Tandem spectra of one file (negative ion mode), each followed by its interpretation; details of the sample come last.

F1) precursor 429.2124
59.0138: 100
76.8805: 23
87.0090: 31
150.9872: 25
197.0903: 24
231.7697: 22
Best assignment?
Best ion formula, uncertain: C21H33O9-. This scan alone may not settle the call. Confidence 0.75. The spectrum may be mixed. tR 9.2 min. Energy setting: 30.
Fragment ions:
- m/z 59.0138 C2H3O2-
- m/z 87.0090 C3H3O3-

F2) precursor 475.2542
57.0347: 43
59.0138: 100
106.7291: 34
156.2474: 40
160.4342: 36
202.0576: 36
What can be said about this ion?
Best ion formula, uncertain: C23H39O10-. This scan alone may not settle the call. Much of the strong signal is not assigned to this ion. The spectrum may be mixed. tR 9.2 min. Energy setting: 30.

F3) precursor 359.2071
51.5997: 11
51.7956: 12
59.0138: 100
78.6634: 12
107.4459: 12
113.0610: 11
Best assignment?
Best ion formula, uncertain: C18H31O7-. Confidence 0.80. The spectrum may be mixed. tR 9.2 min. Energy setting: 30.
Fragment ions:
- m/z 59.0138 C2H3O2-
- m/z 113.0610 C6H9O2-

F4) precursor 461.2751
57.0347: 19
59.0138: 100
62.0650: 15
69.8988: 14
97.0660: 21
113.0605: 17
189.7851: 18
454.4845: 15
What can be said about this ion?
Tentative formulas, best first: C23H41O9- 0.86. Assuming C23H41O9-: fragment formulas: 113.0605 C6H9O2-, 97.0660 C6H9O-, 59.0138 C2H3O2-, 57.0347 C3H5O-. The spectrum may be mixed. tR 9.2 min. Energy setting: 30.

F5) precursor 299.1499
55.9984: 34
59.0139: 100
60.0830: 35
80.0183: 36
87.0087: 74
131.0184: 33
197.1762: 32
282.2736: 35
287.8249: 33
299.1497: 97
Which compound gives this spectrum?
Best ion formula, uncertain: C15H23O6-. This scan alone may not settle the call. The spectrum may be mixed. tR 9.2 min. Energy setting: 30.

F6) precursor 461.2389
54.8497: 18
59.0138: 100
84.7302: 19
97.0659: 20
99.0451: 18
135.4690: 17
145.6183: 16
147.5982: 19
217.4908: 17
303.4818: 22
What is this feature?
Composition C22H37O10-; not identified further. Much of the strong signal is not assigned to this ion. The spectrum may be mixed. tR 9.2 min. Energy setting: 30.

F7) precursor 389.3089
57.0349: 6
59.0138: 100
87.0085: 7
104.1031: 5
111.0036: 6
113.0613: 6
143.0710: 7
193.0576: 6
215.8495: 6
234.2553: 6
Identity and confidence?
Tentative formulas, best first: C22H45O3S- 0.53. Top candidate: [M-H]- of C22H46O3S. Assuming C22H45O3S-: main product ions: 143.0710 C7H11O3-, 113.0613 C6H9O2-, 87.0085 C3H3O3-, 59.0138 C2H3O2-, 57.0349 C3H5O-. The spectrum may be mixed. tR 9.2 min. Energy setting: 30.

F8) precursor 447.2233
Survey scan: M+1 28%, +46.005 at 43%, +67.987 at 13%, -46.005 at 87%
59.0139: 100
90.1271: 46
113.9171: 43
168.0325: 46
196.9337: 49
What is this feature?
Composition C21H35O10-; not identified further. This scan alone may not settle the call. Much of the strong signal is not assigned to this ion. tR 9.2 min. Energy setting: 30.

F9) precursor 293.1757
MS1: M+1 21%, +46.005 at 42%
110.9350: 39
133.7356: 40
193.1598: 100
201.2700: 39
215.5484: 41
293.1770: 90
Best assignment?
Composition C17H25O4-; not identified further. This scan alone may not settle the call. tR 9.2 min. Energy setting: 30.

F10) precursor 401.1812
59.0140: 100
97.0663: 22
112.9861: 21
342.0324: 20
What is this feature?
Best ion formula, uncertain: C19H29O9-. Confidence 0.90. The spectrum may be mixed. tR 9.2 min. Energy setting: 30.
Fragment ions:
- m/z 59.0140 C2H3O2-
- m/z 97.0663 C6H9O-

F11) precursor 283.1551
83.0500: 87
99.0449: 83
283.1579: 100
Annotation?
Best ion formula, uncertain: C15H23O5-. Confidence 0.62. The spectrum may be mixed. tR 9.2 min. Energy setting: 30.
Fragment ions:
- m/z 83.0500 C5H7O-
- m/z 99.0449 C5H7O2-
- m/z 283.1579 C15H23O5- (precursor)

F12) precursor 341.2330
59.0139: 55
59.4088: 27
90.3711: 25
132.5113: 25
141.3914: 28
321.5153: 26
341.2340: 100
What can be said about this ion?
Composition C19H33O5-; not identified further. This scan alone may not settle the call. The spectrum may be mixed. tR 9.2 min. Energy setting: 30.

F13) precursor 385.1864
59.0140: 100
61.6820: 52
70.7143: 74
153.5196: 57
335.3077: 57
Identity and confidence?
Best ion formula, uncertain: C19H29O8-. This scan alone may not settle the call. Much of the strong signal is not assigned to this ion. The spectrum may be mixed. tR 9.2 min. Energy setting: 30.

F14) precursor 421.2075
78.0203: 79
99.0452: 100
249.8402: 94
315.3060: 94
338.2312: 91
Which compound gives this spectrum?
Best ion formula, uncertain: C19H33O10-. This scan alone may not settle the call. Much of the strong signal is not assigned to this ion. The spectrum may be mixed. tR 9.2 min. Energy setting: 30.

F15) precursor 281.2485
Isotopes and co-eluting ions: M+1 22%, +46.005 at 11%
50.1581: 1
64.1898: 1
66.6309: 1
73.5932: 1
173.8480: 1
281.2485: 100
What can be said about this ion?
Best ion formula, uncertain: C18H33O2-. This scan alone may not settle the call. tR 9.2 min. Energy setting: 30.

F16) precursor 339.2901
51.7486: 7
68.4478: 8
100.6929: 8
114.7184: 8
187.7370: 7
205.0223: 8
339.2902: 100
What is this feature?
Best ion formula, uncertain: C21H39O3-. This scan alone may not settle the call. The spectrum may be mixed. tR 9.2 min. Energy setting: 30.

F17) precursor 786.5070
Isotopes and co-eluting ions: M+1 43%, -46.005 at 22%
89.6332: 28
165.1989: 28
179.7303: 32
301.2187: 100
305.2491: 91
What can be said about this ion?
Best ion formula, uncertain: C45H73NO8P-. tR 9.2 min. Energy setting: 30.

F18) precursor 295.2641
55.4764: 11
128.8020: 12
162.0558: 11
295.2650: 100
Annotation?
Best ion formula, uncertain: C19H35O2-. This scan alone may not settle the call. The spectrum may be mixed. tR 9.2 min. Energy setting: 30.

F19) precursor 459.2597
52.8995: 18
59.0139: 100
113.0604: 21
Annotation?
Best ion formula, uncertain: C23H39O9-. Confidence 0.62. The spectrum may be mixed. tR 9.2 min. Energy setting: 30.
Fragment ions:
- m/z 59.0139 C2H3O2-
- m/z 113.0604 C6H9O2-

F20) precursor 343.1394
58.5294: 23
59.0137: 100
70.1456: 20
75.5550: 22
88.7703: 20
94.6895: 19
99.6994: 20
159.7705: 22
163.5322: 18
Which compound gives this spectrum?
Composition C16H23O8-; not identified further. This scan alone may not settle the call. Much of the strong signal is not assigned to this ion. The spectrum may be mixed. tR 9.2 min. Energy setting: 30.

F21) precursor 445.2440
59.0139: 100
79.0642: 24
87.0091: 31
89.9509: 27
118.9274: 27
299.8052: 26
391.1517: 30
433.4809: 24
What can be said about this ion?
Best ion formula, uncertain: C22H37O9-. This scan alone may not settle the call. Much of the strong signal is not assigned to this ion. The spectrum may be mixed. tR 9.2 min. Energy setting: 30.

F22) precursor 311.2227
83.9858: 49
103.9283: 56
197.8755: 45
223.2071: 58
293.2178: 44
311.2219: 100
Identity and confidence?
Best ion formula, uncertain: C18H31O4-. The spectrum may be mixed. tR 9.2 min. Energy setting: 30.

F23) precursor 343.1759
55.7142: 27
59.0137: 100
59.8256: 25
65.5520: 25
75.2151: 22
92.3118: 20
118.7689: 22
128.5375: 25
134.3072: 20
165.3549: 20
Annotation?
Composition C17H27O7-; not identified further. This scan alone may not settle the call. Much of the strong signal is not assigned to this ion. The spectrum may be mixed. tR 9.2 min. Energy setting: 30.

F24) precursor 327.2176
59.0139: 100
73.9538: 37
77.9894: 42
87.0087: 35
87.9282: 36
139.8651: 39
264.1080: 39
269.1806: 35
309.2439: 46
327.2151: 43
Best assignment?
Best ion formula, uncertain: C18H31O5-. This scan alone may not settle the call. The spectrum may be mixed. tR 9.2 min. Energy setting: 30.

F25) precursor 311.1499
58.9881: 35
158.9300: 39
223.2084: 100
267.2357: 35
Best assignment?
Best ion formula, uncertain: C16H23O6-. This ion alone may not settle the call. The spectrum may be mixed. tR 9.3 min. Energy setting: 30.

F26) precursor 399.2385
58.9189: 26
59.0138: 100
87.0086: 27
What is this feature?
Composition C21H35O7-; not identified further. Confidence 0.93. The spectrum may be mixed. tR 9.3 min. Energy setting: 30.
Fragment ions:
- m/z 59.0138 C2H3O2-
- m/z 87.0086 C3H3O3-

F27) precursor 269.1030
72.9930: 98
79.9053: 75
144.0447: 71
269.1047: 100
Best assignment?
Best ion formula, uncertain: C13H17O6-. This scan alone may not settle the call. The spectrum may be mixed. tR 9.3 min. Energy setting: 30.

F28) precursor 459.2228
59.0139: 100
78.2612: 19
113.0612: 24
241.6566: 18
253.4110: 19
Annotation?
Best ion formula, uncertain: C22H35O10-. This ion alone may not settle the call. Confidence 0.82. The spectrum may be mixed. tR 9.3 min. Energy setting: 30.
Fragment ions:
- m/z 59.0139 C2H3O2-
- m/z 113.0612 C6H9O2-

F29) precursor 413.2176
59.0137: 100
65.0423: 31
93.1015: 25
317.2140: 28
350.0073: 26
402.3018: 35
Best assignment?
Best ion formula, uncertain: C21H33O8-. This scan alone may not settle the call. The spectrum may be mixed. tR 9.3 min. Energy setting: 30.

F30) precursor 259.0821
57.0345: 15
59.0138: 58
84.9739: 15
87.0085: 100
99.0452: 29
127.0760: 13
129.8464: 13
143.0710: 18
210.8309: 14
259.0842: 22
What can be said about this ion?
Composition C11H15O7-; not identified further. This scan alone may not settle the call. Confidence 0.98. The spectrum may be mixed. tR 9.3 min. Energy setting: 30.
Fragment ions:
- m/z 57.0345 C3H5O-
- m/z 59.0138 C2H3O2-
- m/z 87.0085 C3H3O3-
- m/z 99.0452 C5H7O2-
- m/z 127.0760 C7H11O2-
- m/z 143.0710 C7H11O3-
- m/z 259.0842 C11H15O7- (precursor)

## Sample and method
Source: Caenorhabditis elegans
Acquired on: Thermo Orbitrap ID-X Tribrid
Study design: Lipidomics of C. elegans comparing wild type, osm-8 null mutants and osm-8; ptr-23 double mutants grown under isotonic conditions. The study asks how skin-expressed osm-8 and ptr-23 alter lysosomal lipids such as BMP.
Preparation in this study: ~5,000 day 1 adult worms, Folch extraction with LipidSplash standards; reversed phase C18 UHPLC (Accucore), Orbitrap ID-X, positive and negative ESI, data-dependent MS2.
Time: day 1 adult
Genotype: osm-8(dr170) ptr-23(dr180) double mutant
Material: whole worms (day 1 adults)
Method: negative mode lipidomics, C18
Medium: NGM plates with OP50, 51 mM NaCl
Dataset: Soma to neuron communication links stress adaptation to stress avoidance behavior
